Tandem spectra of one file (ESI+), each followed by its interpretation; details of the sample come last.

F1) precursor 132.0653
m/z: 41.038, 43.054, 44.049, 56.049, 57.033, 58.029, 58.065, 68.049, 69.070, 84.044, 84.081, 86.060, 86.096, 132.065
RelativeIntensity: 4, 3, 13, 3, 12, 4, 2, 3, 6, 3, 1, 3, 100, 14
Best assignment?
Composition C5H10NO3+; not identified further. Some main peaks are unassigned, so the spectrum may be mixed. The spectrum may be mixed. Eluted at 844 s. CE 50.

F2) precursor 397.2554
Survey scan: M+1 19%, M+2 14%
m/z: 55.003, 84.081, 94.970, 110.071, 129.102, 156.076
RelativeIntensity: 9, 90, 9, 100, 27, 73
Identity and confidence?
[M+H]+ of C18H32N6O4; a weak lead is CC(C)CC(NC(=O)C(N)CCCCN)C(=O)NC(Cc1cnc[nH]1)C(=O)O or something close to it. Likely class: Polypeptides. Eluted at 845 s. CE 50.
Peak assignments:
  84.081 C5H10N+
  110.071 C5H8N3+
  129.102 C6H13N2O+
  156.076 C6H10N3O2+
Chance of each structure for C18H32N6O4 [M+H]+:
  CC(C)CC(NC(=O)C(N)CCCCN)C(=O)NC(Cc1cnc[nH]1)C(=O)O 7%
  CCC(C)C(NC(=O)C(N)CCCCN)C(=O)NC(Cc1cnc[nH]1)C(=O)O 7%
  not listed 86%

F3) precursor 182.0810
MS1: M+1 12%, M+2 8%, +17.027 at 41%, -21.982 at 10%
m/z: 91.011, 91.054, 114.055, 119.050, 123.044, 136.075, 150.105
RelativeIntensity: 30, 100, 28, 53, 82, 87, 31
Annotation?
[M+H]+ of C9H11NO3, probably Tyrosine, NC(Cc1ccc(O)cc1)C(=O)O. Eluted at 845 s. CE 50.
Peak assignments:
  91.054 C7H7+ benzyl/tropylium
  114.055 C5H8NO2+ (loss of C4H4O)
  119.050 C8H7O+ (loss of CH5NO2)
  123.044 C7H7O2+ (loss of C2H5NO)
  136.075 C8H10NO+ tyrosine immonium
Chance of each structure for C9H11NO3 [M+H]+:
  Tyrosine, NC(Cc1ccc(O)cc1)C(=O)O 89%
  not listed 11%

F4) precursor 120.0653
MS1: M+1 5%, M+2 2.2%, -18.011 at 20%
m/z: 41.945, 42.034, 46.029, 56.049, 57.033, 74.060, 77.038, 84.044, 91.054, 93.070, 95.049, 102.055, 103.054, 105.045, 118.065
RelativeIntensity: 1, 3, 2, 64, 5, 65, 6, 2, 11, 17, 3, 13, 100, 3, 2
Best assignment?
Composition C4H10NO3+; not identified further. Likely class: Carboxylic acids and derivatives. Eluted at 845 s. CE 50.
Peak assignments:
  56.049 C3H6N+ (loss of CH2O2 + H2O)
  57.033 C3H5O+ (loss of CH5NO2)
  74.060 C3H8NO+ (loss of CH2O2)
  102.055 C4H8NO2+ (loss of H2O)

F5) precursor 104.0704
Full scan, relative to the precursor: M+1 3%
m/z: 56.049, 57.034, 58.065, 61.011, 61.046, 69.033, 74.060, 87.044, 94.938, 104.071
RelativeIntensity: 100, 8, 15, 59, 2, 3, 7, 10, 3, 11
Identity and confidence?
Ion C4H10NO2+, likely [M+H]+ of C4H9NO2; structure open. Eluted at 845 s. CE 50.
Peak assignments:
  56.049 C3H6N+ (loss of CH4O2)
  57.034 C3H5O+ (loss of CH5NO)
  58.065 C3H8N+ (loss of CH2O2)
  74.060 C3H8NO+ (loss of CH2O)
  87.044 C4H7O2+ (loss of NH3)
  104.071 precursor
Chance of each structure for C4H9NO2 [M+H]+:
  (3-aminooxetan-3-yl)methanol, NC1(CO)COC1 11%
  not listed 89%

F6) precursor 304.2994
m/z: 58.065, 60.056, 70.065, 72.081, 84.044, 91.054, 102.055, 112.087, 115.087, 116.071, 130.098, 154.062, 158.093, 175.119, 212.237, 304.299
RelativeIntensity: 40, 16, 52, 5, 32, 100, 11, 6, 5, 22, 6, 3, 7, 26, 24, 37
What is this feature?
Composition C21H38N+; not identified further. Likely class: Benzene and substituted derivatives. This scan alone may not settle the call. The spectrum may be mixed. Eluted at 845 s. CE 50.
Peak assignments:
  58.065 C3H8N+
  70.065 C4H8N+
  72.081 C4H10N+
  91.054 C7H7+
  212.237 C14H30N+ (loss of C7H8)
  304.299 precursor

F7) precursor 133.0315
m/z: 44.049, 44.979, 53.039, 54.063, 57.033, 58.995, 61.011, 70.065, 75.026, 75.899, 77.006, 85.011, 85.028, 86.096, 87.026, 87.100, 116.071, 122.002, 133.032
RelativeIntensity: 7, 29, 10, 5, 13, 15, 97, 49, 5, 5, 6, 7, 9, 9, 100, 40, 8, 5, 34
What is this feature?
Mass differences fit CH2O2 to 87.026. Fragments with one fitting formula: 85.028 C4H5O2+, 57.033 C3H5O+, 53.039 C4H5+. No formula scored well. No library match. The spectrum may be mixed. Eluted at 846 s. CE 50.

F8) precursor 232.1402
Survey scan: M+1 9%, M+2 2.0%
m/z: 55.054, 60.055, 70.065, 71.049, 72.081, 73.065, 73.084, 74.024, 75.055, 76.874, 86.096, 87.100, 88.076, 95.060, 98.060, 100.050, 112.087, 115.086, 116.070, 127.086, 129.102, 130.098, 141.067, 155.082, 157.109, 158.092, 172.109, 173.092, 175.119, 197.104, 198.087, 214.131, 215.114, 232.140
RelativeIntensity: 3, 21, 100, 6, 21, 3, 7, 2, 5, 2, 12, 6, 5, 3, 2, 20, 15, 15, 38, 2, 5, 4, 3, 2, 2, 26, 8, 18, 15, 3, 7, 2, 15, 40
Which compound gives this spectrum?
[M+H]+ of C8H17N5O3; a weak lead is Gly-Arg, N=C(N)NCCCC(NC(=O)CN)C(=O)O or something close to it. Eluted at 847 s. CE 50.
Peak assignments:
  70.065 C4H8N+
  71.049 C4H7O+
  72.081 C4H10N+
  75.055 C2H7N2O+
  86.096 C5H12N+
  88.076 C4H10NO+
  100.050 C3H6N3O+
  112.087 C5H10N3+
  115.086 C5H11N2O+
  116.070 C5H10NO2+
  129.102 C6H13N2O+
  130.098 C5H12N3O+
  158.092 C6H12N3O2+ (loss of C2H6N2O)
  172.109 C7H14N3O2+ (loss of CH4N2O)
  173.092 C7H13N2O3+ (loss of CH5N3)
  175.119 C6H15N4O2+ (loss of C2H3NO)
  215.114 C8H15N4O3+ (loss of NH3)
  232.140 precursor
Chance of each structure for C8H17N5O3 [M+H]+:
  Gly-Arg, N=C(N)NCCCC(NC(=O)CN)C(=O)O 65%
  Arginylglycine, N=C(N)NCCCC(N)C(=O)NCC(=O)O 3%
  not listed 32%

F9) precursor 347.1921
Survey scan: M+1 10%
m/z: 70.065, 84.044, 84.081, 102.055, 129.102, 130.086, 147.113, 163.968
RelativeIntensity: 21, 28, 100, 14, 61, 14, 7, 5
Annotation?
Ion C14H27N4O6+, likely [M+H]+ of C14H26N4O6; structure open. Eluted at 848 s. CE 50.
Peak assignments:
  70.065 C4H8N+
  84.044 C4H6NO+
  84.081 C5H10N+
  102.055 C4H8NO2+
  129.102 C6H13N2O+
  130.086 C6H12NO2+
  147.113 C6H15N2O2+
Chance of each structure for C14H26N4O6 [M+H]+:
  Lys-Glu-Ala, CC(NC(=O)C(CCC(=O)O)NC(=O)C(N)CCCCN)C(=O)O 27%
  Glu-Lys-Ala, CC(NC(=O)C(CCCCN)NC(=O)C(N)CCC(=O)O)C(=O)O 6%
  not listed 67%

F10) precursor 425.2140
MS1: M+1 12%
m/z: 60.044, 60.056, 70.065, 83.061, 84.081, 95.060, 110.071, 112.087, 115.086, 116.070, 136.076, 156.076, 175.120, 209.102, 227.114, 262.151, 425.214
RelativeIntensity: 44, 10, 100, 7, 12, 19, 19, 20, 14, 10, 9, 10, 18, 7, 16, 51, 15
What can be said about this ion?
[M+H]+ of C18H28N6O6; a weak lead is Ser-Arg-Tyr, NC(N)=NCCCC(NC(=O)C(N)CO)C(=O)NC(Cc1ccc(O)cc1)C(=O)O or something close to it. Likely class: Polypeptides. Eluted at 848 s. CE 50.
Peak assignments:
  60.044 C2H6NO+
  70.065 C4H8N+
  83.061 C4H7N2+
  84.081 C5H10N+
  95.060 C5H7N2+
  110.071 C5H8N3+
  112.087 C5H10N3+
  115.086 C5H11N2O+
  116.070 C5H10NO2+
  136.076 C8H10NO+
  156.076 C6H10N3O2+
  175.120 C6H15N4O2+
  227.114 C9H15N4O3+
  262.151 C9H20N5O4+
  425.214 precursor
Chance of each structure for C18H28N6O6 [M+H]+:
  Ser-Arg-Tyr, NC(N)=NCCCC(NC(=O)C(N)CO)C(=O)NC(Cc1ccc(O)cc1)C(=O)O 36%
  not listed 64%

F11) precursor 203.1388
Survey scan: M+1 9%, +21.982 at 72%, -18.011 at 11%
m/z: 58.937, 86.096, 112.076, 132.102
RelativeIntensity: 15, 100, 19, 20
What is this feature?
Ion C9H19N2O3+, likely [M+H]+ of C9H18N2O3; structure open. Likely class: Carboxylic acids and derivatives. Eluted at 848 s. CE 50.
Peak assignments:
  86.096 C5H12N+
  112.076 C6H10NO+ (loss of C3H9NO2)
  132.102 C6H14NO2+ (loss of C3H5NO)
Chance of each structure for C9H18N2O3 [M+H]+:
  Ala-Ile, CCC(C)C(NC(=O)C(C)N)C(=O)O 30%
  Ala-Leu, CC(C)CC(NC(=O)C(C)N)C(=O)O 8%
  not listed 62%

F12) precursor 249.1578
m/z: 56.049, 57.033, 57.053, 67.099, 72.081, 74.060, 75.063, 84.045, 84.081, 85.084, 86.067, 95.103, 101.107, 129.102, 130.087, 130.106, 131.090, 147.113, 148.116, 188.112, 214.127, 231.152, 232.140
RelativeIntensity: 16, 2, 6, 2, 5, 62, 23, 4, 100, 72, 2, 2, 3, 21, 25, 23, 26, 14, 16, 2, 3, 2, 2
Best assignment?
Fragments with one fitting formula: 147.113 C6H15N2O2+, 130.087 C6H12NO2+, 129.102 C6H13N2O+, 84.081 C5H10N+, 74.060 C3H8NO+, 72.081 C4H10N+, 56.049 C3H6N+. Commonly read as 84.081 (lysine or pipecolate immonium), though other structures fit. No formula scored well. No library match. The spectrum may be mixed. Eluted at 848 s. CE 50.

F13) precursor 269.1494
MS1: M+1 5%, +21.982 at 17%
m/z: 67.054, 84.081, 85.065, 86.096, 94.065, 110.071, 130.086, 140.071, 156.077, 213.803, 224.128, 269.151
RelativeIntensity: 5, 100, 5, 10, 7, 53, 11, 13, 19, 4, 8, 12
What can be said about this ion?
Best ion formula, uncertain: C13H21N2O4+. Likely class: Carboxylic acids and derivatives. Eluted at 848 s. CE 50.
Peak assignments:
  67.054 C5H7+
  84.081 C5H10N+
  85.065 C5H9O+
  86.096 C5H12N+
  94.065 C6H8N+
  130.086 C6H12NO2+
  140.071 C7H10NO2+
  224.128 C12H18NO3+ (loss of CH3NO)
  269.151 precursor

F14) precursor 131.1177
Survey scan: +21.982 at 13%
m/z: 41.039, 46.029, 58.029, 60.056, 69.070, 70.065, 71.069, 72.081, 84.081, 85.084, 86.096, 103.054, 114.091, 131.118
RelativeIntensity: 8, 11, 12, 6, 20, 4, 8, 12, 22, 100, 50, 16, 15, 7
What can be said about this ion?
Composition C6H15N2O+; not identified further. Likely class: Carboxylic acids and derivatives. Eluted at 849 s. CE 50.
Peak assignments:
  41.039 C3H5+ (loss of C3H10N2O)
  46.029 CH4NO+ (loss of C5H11N)
  58.029 C2H4NO+ (loss of C4H11N)
  69.070 C5H9+ (loss of CH6N2O)
  70.065 C4H8N+ (loss of C2H7NO)
  72.081 C4H10N+ (loss of C2H5NO)
  84.081 C5H10N+ (loss of CH5NO)
  86.096 C5H12N+ (loss of CH3NO)
  114.091 C6H12NO+ (loss of NH3)
  131.118 precursor

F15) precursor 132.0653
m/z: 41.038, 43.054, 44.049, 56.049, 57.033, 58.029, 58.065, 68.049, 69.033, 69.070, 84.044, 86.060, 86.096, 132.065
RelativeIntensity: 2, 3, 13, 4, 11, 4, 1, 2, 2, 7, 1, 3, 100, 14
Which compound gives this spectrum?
Composition C5H10NO3+; not identified further. Some main peaks are unassigned, so the spectrum may be mixed. The spectrum may be mixed. Eluted at 849 s. CE 50.

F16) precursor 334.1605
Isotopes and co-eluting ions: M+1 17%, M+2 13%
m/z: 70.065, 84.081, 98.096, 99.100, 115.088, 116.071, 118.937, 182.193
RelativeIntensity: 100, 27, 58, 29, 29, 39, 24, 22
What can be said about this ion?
Ion C13H24N3O7+, likely [M+H]+ of C13H23N3O7; structure open. This scan alone may not settle the call. Eluted at 849 s. CE 50.
Peak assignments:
  70.065 C4H8N+
  84.081 C5H10N+
  98.096 C6H12N+
  116.071 C5H10NO2+

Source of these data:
Species: Escherichia coli
MS platform: Thermo Orbitrap Exploris 240
Material: culture supernatant
Time: 4 h
Strain: clinical isolate
Dose: 4x MIC
Title: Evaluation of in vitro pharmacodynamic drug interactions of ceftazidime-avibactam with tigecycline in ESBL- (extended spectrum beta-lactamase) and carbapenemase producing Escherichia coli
